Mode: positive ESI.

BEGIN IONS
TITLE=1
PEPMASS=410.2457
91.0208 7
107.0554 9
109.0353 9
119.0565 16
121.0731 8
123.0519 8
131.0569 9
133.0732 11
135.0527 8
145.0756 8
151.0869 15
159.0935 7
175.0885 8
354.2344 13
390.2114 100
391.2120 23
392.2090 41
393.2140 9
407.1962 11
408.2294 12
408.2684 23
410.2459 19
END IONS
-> Small ions: 151.0869 C8H11N2O+. tR 0.9 min.

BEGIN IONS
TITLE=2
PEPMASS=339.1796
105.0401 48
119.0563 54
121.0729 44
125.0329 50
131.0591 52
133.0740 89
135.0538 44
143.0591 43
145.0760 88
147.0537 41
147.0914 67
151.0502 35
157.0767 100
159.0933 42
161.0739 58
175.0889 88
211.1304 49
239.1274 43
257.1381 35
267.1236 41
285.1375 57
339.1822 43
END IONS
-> No confident match or formula. tR 1.2 min.

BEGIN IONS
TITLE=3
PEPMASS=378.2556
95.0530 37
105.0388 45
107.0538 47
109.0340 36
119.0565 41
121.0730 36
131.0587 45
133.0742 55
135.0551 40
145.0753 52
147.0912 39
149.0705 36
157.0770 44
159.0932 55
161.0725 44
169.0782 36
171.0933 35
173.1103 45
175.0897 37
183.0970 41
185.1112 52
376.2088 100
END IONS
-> Unassigned. tR 2.5 min.

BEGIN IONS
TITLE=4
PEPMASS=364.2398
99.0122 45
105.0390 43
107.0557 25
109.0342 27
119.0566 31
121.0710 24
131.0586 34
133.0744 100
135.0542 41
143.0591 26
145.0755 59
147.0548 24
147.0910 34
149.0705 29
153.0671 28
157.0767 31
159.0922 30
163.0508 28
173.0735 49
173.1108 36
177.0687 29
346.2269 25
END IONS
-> Not annotated. tR 3.9 min.

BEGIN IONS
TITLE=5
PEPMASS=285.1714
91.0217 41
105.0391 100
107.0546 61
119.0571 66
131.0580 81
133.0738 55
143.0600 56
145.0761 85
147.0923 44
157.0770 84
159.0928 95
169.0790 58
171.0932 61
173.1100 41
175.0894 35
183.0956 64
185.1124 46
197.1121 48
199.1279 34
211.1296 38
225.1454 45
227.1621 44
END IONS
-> Not annotated. tR 3.5 min.

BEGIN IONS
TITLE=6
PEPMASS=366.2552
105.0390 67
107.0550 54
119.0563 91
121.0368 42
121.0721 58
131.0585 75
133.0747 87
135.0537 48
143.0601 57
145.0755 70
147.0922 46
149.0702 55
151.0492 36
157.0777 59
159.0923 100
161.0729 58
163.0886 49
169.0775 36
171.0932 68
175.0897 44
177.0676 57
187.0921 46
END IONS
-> Not annotated. tR 3.5 min.

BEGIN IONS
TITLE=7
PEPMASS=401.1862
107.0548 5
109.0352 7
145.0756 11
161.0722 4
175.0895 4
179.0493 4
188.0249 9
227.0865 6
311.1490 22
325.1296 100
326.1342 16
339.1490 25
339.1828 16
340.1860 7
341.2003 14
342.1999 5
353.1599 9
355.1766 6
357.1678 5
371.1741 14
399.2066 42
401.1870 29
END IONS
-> Losses from the precursor: CH2O to 371.1741. tR 4.0 min.

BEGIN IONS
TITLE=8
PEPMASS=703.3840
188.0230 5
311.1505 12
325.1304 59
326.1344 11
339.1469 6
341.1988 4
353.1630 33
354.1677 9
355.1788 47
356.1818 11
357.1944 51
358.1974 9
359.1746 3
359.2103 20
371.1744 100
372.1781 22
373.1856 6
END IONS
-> Formula candidates: C34H59N2O11S+ 0.20. tR 3.9 min.

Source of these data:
Source: Sarcophyton trocheliophorum
Instrument: maXis
Material: soft coral crude extract
Setting: West Channel
Latitude and longitude as deposited: 7.54 N, 134.47 E
Method: C18 reverse phase, ESI positive, maXis
Extract: dichloromethane-methanol (1:1)
Title: Sarcophyton coral samples from Palau
